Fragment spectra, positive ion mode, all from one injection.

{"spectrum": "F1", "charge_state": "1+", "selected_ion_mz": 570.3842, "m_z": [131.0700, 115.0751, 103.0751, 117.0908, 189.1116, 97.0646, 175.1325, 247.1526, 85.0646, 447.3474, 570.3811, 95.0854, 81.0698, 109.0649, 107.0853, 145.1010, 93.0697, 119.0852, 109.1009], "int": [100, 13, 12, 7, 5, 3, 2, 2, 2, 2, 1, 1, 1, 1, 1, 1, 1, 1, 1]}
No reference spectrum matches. Ranked ion formulas (unconfirmed): C27H56NO11+ 0.75. If right, neutral C27H52O11, [M+NH4]+. If C27H56NO11+: fragment formulas: 189.1116 C9H17O4+, 131.0700 C6H11O3+, 117.0908 C6H13O2+, 115.0751 C6H11O2+, 103.0751 C5H11O2+. Retention 527 s.

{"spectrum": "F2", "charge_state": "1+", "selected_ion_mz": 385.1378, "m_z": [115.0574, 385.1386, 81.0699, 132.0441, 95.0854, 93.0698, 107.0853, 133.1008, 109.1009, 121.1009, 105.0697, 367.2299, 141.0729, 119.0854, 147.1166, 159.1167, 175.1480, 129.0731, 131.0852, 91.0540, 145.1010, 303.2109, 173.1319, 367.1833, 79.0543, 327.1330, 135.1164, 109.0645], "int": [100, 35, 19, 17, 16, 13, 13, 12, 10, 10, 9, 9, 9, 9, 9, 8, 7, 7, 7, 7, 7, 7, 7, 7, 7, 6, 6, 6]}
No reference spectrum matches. Formula: undetermined. Small ions: 173.1319 C13H17+, 147.1166 C11H15+, 135.1164 C10H15+, 131.0852 C10H11+, 119.0854 C9H11+, 109.1009 C8H13+, 109.0645 C7H9O+, 107.0853 C8H11+, 105.0697 C8H9+, 95.0854 C7H11+, 93.0698 C7H9+, 91.0540 C7H7+, 81.0699 C6H9+, 79.0543 C6H7+. Retention 529 s.

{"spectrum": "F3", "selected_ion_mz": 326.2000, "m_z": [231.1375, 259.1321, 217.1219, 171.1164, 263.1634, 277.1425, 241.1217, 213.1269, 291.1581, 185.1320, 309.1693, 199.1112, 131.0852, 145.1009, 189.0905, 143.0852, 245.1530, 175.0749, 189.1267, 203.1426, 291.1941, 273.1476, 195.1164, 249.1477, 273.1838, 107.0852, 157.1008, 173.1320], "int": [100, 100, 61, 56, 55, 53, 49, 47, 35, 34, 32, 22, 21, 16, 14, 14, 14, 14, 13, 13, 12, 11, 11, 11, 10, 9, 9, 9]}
Probably not a sample metabolite as such: calcium adduct ion, CaC16H32NO3+. (p = 0.65). Retention 530 s.

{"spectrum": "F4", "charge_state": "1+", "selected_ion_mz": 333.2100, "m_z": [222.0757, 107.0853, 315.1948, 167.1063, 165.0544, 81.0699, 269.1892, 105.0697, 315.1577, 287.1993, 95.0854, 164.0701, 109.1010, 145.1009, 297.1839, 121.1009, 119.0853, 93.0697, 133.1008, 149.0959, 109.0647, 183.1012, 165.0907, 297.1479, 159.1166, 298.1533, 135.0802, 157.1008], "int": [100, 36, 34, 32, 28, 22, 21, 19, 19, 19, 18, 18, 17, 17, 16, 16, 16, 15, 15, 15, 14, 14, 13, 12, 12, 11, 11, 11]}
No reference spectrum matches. Formula: undetermined. Small ions: 157.1008 C12H13+, 119.0853 C9H11+, 109.1010 C8H13+, 109.0647 C7H9O+, 107.0853 C8H11+, 105.0697 C8H9+, 95.0854 C7H11+, 93.0697 C7H9+, 81.0699 C6H9+. Retention 531 s.

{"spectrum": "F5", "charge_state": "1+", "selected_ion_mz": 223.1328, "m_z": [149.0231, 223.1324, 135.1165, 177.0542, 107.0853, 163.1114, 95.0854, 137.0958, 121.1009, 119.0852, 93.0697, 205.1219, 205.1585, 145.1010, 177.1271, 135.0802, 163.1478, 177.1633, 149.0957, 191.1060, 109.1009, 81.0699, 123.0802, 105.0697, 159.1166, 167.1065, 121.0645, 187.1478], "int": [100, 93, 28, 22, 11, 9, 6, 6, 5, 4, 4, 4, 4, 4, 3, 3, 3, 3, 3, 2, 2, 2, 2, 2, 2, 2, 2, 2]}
Likely formula C13H18O3 ([M+H]+, ion C13H19O3+). Retention 532 s.

{"spectrum": "F6", "charge_state": "1+", "selected_ion_mz": 297.1478, "m_z": [297.1475, 139.0751, 131.0853, 93.0697, 95.0853, 181.1008, 81.0699, 261.1843, 107.0854, 145.1008, 159.0802, 109.1009, 279.1948, 117.0696, 111.0802, 121.1009, 167.0853, 159.1164, 125.0594, 105.0697, 119.0853, 133.1009, 182.1087, 91.0540, 153.0907, 79.0543, 169.1007, 123.1167], "int": [100, 55, 53, 52, 43, 36, 35, 33, 32, 32, 29, 29, 25, 24, 23, 23, 23, 22, 21, 21, 20, 19, 19, 19, 18, 16, 16, 16], "ion": ["C19H21O3+ precursor", "C8H11O2+ loss of C11H10O", "C10H11+ loss of C9H10O3", "C7H9+", "C7H11+", "C14H13+ loss of C5H8O3", "C6H9+", "", "C8H11+ loss of C11H10O3", "", "C11H11O+ loss of C8H10O2", "C8H13+ loss of C11H8O3", "", "C9H9+ loss of C10H12O3", "C7H11O+ loss of C12H10O2", "", "C13H11+ loss of C6H10O3", "", "C7H9O2+ loss of C12H12O", "C8H9+ loss of C11H12O3", "C9H11+ loss of C10H10O3", "", "C14H14+•", "C7H7+", "C9H13O2+ loss of C10H8O", "C6H7+", "C13H13+ loss of C6H8O3", "C9H15+ loss of C10H6O3"]}
Ion formula probably C19H21O3+. Possibly formed in the source. (p = 0.86). Retention 534 s.

{"spectrum": "F7", "charge_state": "1+", "selected_ion_mz": 355.2233, "m_z": [89.0596, 243.0986, 145.1220, 98.9839, 187.0361, 101.0959, 95.0853, 109.1010, 81.0699, 107.0853, 121.1009, 83.0855, 124.9995, 93.0697, 105.0698, 337.1802, 135.1166, 319.2262, 133.1008, 119.0852, 301.2153, 337.2189, 123.1166, 147.1166, 161.1321, 159.1166, 337.1423, 149.1320], "int": [100, 79, 43, 28, 24, 21, 13, 11, 10, 10, 10, 9, 9, 8, 8, 8, 7, 7, 7, 7, 7, 6, 6, 5, 5, 5, 5, 5], "ion": ["C4H9O2+", "C8H20O6P+ loss of C8H16", "C8H17O2+", "H4O4P+", "C4H12O6P+ loss of C12H24", "C6H13O+", "C7H11+", "C8H13+", "C6H9+", "C8H11+", "", "C6H11+", "C2H6O4P+", "C7H9+", "C8H9+", "", "C10H15+", "", "", "C9H11+", "", "", "C9H15+", "C11H15+", "C12H17+ loss of C4H19O6P", "", "", "C11H17+"]}
Likely formula C16H35O6P ([M+H]+, ion C16H36O6P+). Class: Organic phosphoric acids and derivatives. (p = 0.82). Retention 536 s.
Possible structures for C16H35O6P [M+H]+ (probability): 2-(2-butoxyethoxy)ethyl octyl hydrogen phosphate, CCCCCCCCOP(=O)(O)OCCOCCOCCCC 10% | not listed 90%

{"spectrum": "F8", "charge_state": "1+", "selected_ion_mz": 479.2977, "m_z": [479.2998, 173.0417, 329.2441, 107.0854, 121.1012, 95.0854, 109.1009, 81.0699, 119.0853, 133.1008, 159.1169, 123.1165, 123.0802, 93.0698, 105.0696, 149.0958, 147.1165, 145.1014, 175.1121, 95.0492, 161.1327, 135.1172, 165.0910, 125.0963, 173.1327, 157.1014, 171.1173, 97.0649], "int": [100, 38, 36, 4, 4, 3, 3, 3, 3, 3, 3, 3, 3, 3, 2, 2, 2, 2, 2, 2, 2, 2, 2, 2, 2, 2, 2, 2], "ion": ["C25H44NaO7+ precursor", "C5H10NaO5+", "C20H34NaO2+ loss of C5H10O5", "C8H11+", "", "C7H11+", "C8H13+", "C6H9+", "C9H11+", "", "", "C9H15+", "C8H11O+", "C7H9+", "C8H9+", "C10H13O+", "C11H15+", "", "C12H15O+", "C6H7O+", "C12H17+", "C10H15+", "C10H13O2+", "C8H13O+", "C13H17+", "C12H13+", "C13H15+", "C6H9O+"]}
Likely formula C25H44O7 ([M+Na]+, ion C25H44NaO7+). (p = 0.78). Retention 538 s.

{"spectrum": "F9", "selected_ion_mz": 271.2400, "m_z": [271.2412, 236.1722, 121.1009, 109.1010, 122.1043, 81.0699, 133.1009, 95.0853, 218.1618, 119.0853, 200.1511, 107.0853, 175.1478, 176.1510, 147.1165, 105.0697, 127.0751, 161.1322, 163.1479, 149.1322, 201.1633, 120.0886, 215.1794, 189.1634, 160.1201, 93.0697, 159.1166, 254.1827], "int": [100, 92, 56, 44, 44, 42, 40, 39, 33, 32, 28, 28, 25, 24, 22, 22, 22, 22, 21, 20, 20, 19, 19, 18, 18, 18, 17, 17], "ion": ["C20H31+ precursor", "", "", "C8H13+ loss of C12H18", "", "C6H9+ loss of C14H22", "", "C7H11+ loss of C13H20", "", "C9H11+ loss of C11H20", "", "C8H11+ loss of C12H20", "C13H19+ loss of C7H12", "", "C11H15+ loss of C9H16", "C8H9+ loss of C12H22", "", "C12H17+ loss of C8H14", "C12H19+ loss of C8H12", "C11H17+ loss of C9H14", "C15H21+ loss of C5H10", "", "C16H23+ loss of C4H8", "C14H21+ loss of C6H10", "", "C7H9+ loss of C13H22", "", ""]}
Ion formula probably C20H31+. (p = 0.79). Retention 539 s.

{"spectrum": "F10", "charge_state": "1+", "selected_ion_mz": 437.2271, "m_z": [437.2258, 107.0854, 95.0853, 337.1377, 121.1009, 109.1011, 81.0700, 157.0836, 105.0697, 119.0854, 133.1010, 123.1165, 159.1167, 145.1010, 93.0698, 135.1166, 109.0646, 147.1166, 123.0800, 173.1319, 131.0851, 85.0648, 157.1005, 146.9818, 149.0957, 135.0802, 111.0802, 163.1113], "int": [100, 16, 16, 16, 12, 12, 11, 11, 10, 10, 10, 10, 9, 9, 9, 9, 8, 8, 8, 7, 7, 7, 6, 6, 6, 6, 6, 6], "ion": ["C18H39NaO8P+ precursor", "C8H11+", "C7H11+", "C12H27NaO7P+ loss of C6H12O", "", "C8H13+", "C6H9+", "C6H14NaO3+", "C8H9+", "C9H11+", "", "C9H15+", "", "", "C7H9+", "C10H15+", "C7H9O+", "C11H15+", "C8H11O+", "C13H17+", "C10H11+", "C5H9O+", "C12H13+", "C2H5NaO4P+", "C10H13O+", "C9H11O+", "C7H11O+", "C11H15O+"]}
Tentatively bis(2-butoxyethyl) 2-(3-hydroxybutoxy)ethyl phosphate, CCCCOCCOP(=O)(OCCOCCCC)OCCOCCC(C)O (C18H39O8P, [M+Na]+). Class: Organic phosphoric acids and derivatives. This ion alone may not settle the call. (p = 0.54). Retention 543 s.

{"spectrum": "F11", "charge_state": "1+", "selected_ion_mz": 277.1792, "m_z": [277.1786, 259.1324, 259.1685, 249.1842, 231.1738, 95.0854, 123.0802, 207.1740, 107.0853, 109.1009, 81.0699, 119.0853, 133.1009, 121.1009, 105.0697, 145.1008, 157.1010, 231.1380, 159.1165, 93.0697, 213.1632, 217.1225, 241.1587, 189.1634, 109.0645, 135.1163, 147.1164, 131.0853], "int": [100, 74, 55, 50, 49, 41, 34, 29, 28, 25, 24, 23, 22, 22, 21, 21, 20, 19, 19, 18, 18, 18, 17, 17, 17, 16, 16, 15], "ion": ["C17H25O3+ precursor", "", "C17H23O2+ loss of H2O", "C16H25O2+ loss of CO", "C16H23O+ loss of CH2O2", "C7H11+ loss of C10H14O3", "C8H11O+ loss of C9H14O2", "C14H23O+ loss of C3H2O2", "C8H11+ loss of C9H14O3", "C8H13+ loss of C9H12O3", "C6H9+ loss of C11H16O3", "C9H11+ loss of C8H14O3", "", "", "C8H9+ loss of C9H16O3", "", "C12H13+ loss of C5H12O3", "C15H19O2+ loss of C2H6O", "", "C7H9+ loss of C10H16O3", "C16H21+ loss of CH2O2 + H2O", "C14H17O2+ loss of C3H8O", "C17H21O+ loss of 2 H2O", "C14H21+ loss of C3H4O3", "C7H9O+ loss of C10H16O2", "C10H15+ loss of C7H10O3", "C11H15+ loss of C6H10O3", "C10H11+ loss of C7H14O3"]}
Composition C17H25O3+; not identified further. (p = 0.99). Retention 543 s.

{"spectrum": "F12", "charge_state": "1+", "selected_ion_mz": 424.3262, "m_z": [157.1221, 99.0802, 115.0751, 81.0699, 117.0907, 407.2992, 95.0853, 97.0646, 101.0959, 389.2312, 175.1326, 371.2200, 107.0854, 109.1010, 215.1638, 133.1008, 121.1009, 119.0851, 343.2265, 93.0698, 159.1167, 85.0647, 109.0645, 371.2614, 135.1161, 123.1166, 145.1007, 147.1162], "int": [100, 37, 35, 21, 20, 14, 10, 10, 10, 10, 9, 9, 8, 8, 8, 7, 7, 6, 5, 5, 5, 5, 5, 5, 5, 5, 5, 4], "ion": ["C9H17O2+", "C6H11O+", "C6H11O2+", "C6H9+", "C6H13O2+", "C21H43O7+ loss of NH3", "C7H11+", "C6H9O+", "C6H13O+", "", "C9H19O3+", "", "C8H11+", "C8H13+", "C12H23O3+", "", "", "C9H11+", "", "C7H9+", "", "C5H9O+", "C7H9O+", "", "C10H15+", "C9H15+", "", "C11H15+"]}
[M+NH4]+ of C21H42O7; a weak lead is C=CCOCC(C)OCC(C)OCC(C)OCC(C)OCC(C)OCC(C)O or something close to it. Class: Organooxygen compounds. (p = 0.50). Retention 546 s.
Possible structures for C21H42O7 [M+NH4]+ (probability): C=CCOCC(C)OCC(C)OCC(C)OCC(C)OCC(C)OCC(C)O 41% | not listed 59%

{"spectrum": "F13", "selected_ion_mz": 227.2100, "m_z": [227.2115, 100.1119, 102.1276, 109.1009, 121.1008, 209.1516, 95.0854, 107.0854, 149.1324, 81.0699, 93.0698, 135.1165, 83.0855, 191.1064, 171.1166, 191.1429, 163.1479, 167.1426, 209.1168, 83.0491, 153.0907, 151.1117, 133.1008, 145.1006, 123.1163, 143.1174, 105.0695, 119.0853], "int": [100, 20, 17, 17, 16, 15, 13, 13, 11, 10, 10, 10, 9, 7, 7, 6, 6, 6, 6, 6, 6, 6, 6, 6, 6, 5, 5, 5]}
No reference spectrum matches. Formula: undetermined. Small ions: 167.1426 C11H19O+, 143.1174 C7H15N2O+, 123.1163 C9H15+, 109.1009 C8H13+, 102.1276 C6H16N+, 100.1119 C6H14N+, 95.0854 C7H11+, 83.0855 C6H11+, 83.0491 C5H7O+, 81.0699 C6H9+. Retention 547 s.

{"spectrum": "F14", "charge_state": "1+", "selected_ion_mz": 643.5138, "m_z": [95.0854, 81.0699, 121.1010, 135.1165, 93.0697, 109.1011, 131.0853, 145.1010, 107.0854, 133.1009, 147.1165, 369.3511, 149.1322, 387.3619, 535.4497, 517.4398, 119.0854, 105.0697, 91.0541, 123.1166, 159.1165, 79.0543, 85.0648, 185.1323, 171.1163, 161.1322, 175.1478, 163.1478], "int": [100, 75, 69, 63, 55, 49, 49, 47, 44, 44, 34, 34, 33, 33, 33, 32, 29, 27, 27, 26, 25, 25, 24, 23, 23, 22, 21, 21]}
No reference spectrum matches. Formula: undetermined. Small ions: 171.1163 C13H15+, 163.1478 C12H19+, 161.1322 C12H17+, 149.1322 C11H17+, 147.1165 C11H15+, 135.1165 C10H15+, 131.0853 C10H11+, 123.1166 C9H15+, 119.0854 C9H11+, 109.1011 C8H13+, 107.0854 C8H11+, 105.0697 C8H9+, 95.0854 C7H11+, 93.0697 C7H9+, 91.0541 C7H7+, 85.0648 C5H9O+, 81.0699 C6H9+, 79.0543 C6H7+. Retention 548 s.

{"spectrum": "F15", "charge_state": "1+", "selected_ion_mz": 625.5033, "m_z": [95.0854, 81.0699, 135.1167, 121.1010, 93.0697, 131.0853, 109.1011, 107.0853, 147.1163, 145.1010, 133.1009, 149.1324, 123.1168, 119.0852, 369.3509, 91.0540, 161.1316, 105.0697, 159.1169, 535.4488, 517.4383, 85.0648, 387.3614, 79.0541, 185.1322, 175.1483, 171.1170, 173.1319], "int": [100, 82, 70, 69, 66, 65, 61, 48, 44, 44, 42, 40, 38, 38, 36, 32, 32, 32, 30, 30, 26, 26, 26, 25, 25, 25, 25, 25], "ion": ["C7H11+", "C6H9+", "C10H15+", "", "C7H9+", "C10H11+", "C8H13+", "C8H11+", "C11H15+", "", "", "C11H17+", "C9H15+", "C9H11+", "", "C7H7+", "C12H17+", "C8H9+", "", "C37H59O2+ loss of H10O5", "", "C5H9O+", "C27H47O+", "C6H7+", "C14H17+", "C13H19+", "C13H15+", "C13H17+"]}
Ion formula probably C37H69O7+. (p = 0.66). Retention 548 s.

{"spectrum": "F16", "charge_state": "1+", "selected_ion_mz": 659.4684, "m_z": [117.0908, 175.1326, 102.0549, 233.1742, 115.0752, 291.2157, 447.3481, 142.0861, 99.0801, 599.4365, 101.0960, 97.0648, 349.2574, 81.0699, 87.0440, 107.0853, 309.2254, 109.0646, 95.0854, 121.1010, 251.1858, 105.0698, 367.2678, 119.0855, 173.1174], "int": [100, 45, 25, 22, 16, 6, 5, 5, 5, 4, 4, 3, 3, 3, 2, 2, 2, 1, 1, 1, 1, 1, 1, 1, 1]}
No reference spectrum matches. Formula: undetermined. Small ions: 117.0908 C6H13O2+, 115.0752 C6H11O2+, 102.0549 C4H8NO2+. Retention 549 s.

{"spectrum": "F17", "charge_state": "1+", "selected_ion_mz": 311.1845, "m_z": [209.1167, 237.1114, 255.1219, 153.0542, 293.1740, 191.1061, 111.0437, 311.1844, 181.0490, 181.1217, 125.0593, 219.1009, 163.1113], "int": [100, 74, 15, 9, 6, 5, 5, 5, 4, 3, 2, 1, 1], "ion": ["C12H17O3+ loss of C5H10O2", "C13H17O4+ loss of C4H10O", "C13H19O5+ loss of C4H8", "C8H9O3+ loss of C9H18O2", "C17H25O4+ loss of H2O", "C12H15O2+ loss of C5H12O3", "C6H7O2+", "C17H27O5+ precursor", "C9H9O4+ loss of C8H18O", "", "", "", ""]}
Likely formula C17H26O5 ([M+H]+, ion C17H27O5+). (p = 0.83). Retention 550 s.

{"spectrum": "F18", "charge_state": "1+", "selected_ion_mz": 528.3730, "m_z": [87.0440, 117.0908, 145.0856, 175.1327, 131.0701, 115.0752, 233.1742, 95.0853, 81.0699, 109.1010, 107.0855, 121.1009, 131.1063, 119.0852, 93.0697, 447.3466, 95.0491, 85.0647, 133.1005, 159.1167, 105.0697, 149.0954, 99.0801, 101.0958, 123.0802, 149.1324, 101.0597, 493.2594], "int": [100, 99, 72, 41, 33, 18, 14, 13, 12, 11, 11, 10, 9, 9, 9, 8, 8, 8, 8, 7, 7, 7, 7, 6, 6, 6, 6, 6], "ion": ["C4H7O2+", "C6H13O2+", "", "C9H19O3+", "C6H11O3+", "C6H11O2+", "C12H25O4+", "C7H11+", "C6H9+", "C8H13+", "C8H11+", "", "C7H15O2+", "C9H11+", "C7H9+", "", "C6H7O+", "C5H9O+", "", "", "C8H9+", "C10H13O+", "C6H11O+", "C6H13O+", "C8H11O+", "C11H17+", "C5H9O2+", ""]}
Likely formula C25H50O10 ([M+NH4]+, ion C25H54NO10+). (p = 0.82). Retention 552 s.

{"spectrum": "F19", "charge_state": "1+", "selected_ion_mz": 293.1742, "m_z": [275.1997, 95.0854, 109.1010, 293.1728, 275.1640, 107.0853, 121.1009, 85.0647, 133.1008, 81.0699, 147.1165, 257.1893, 119.0853, 159.1167, 93.0698, 145.1008, 173.1322, 247.1689, 161.1322, 105.0697, 135.1164, 229.1947, 123.1165, 123.0802, 175.1478, 233.1530, 109.0646, 237.1112], "int": [100, 37, 36, 35, 30, 29, 29, 28, 27, 27, 27, 26, 25, 24, 23, 23, 21, 20, 20, 20, 18, 18, 18, 17, 17, 17, 16, 15], "ion": ["", "C7H11+ loss of C10H14O4", "C8H13+ loss of C9H12O4", "C17H25O4+ precursor", "C17H23O3+ loss of H2O", "C8H11+ loss of C9H14O4", "", "C5H9O+", "", "C6H9+", "C11H15+ loss of C6H10O4", "", "C9H11+ loss of C8H14O4", "", "C7H9+", "", "C13H17+ loss of C4H8O4", "C16H23O2+ loss of CH2O2", "C12H17+ loss of C5H8O4", "C8H9+ loss of C9H16O4", "C10H15+ loss of C7H10O4", "", "C9H15+ loss of C8H10O4", "C8H11O+ loss of C9H14O3", "C13H19+ loss of C4H6O4", "C15H21O2+ loss of C2H4O2", "C7H9O+ loss of C10H16O3", "C13H17O4+ loss of C4H8"]}
Composition C17H25O4+; not identified further. (p = 0.99). Retention 553 s.
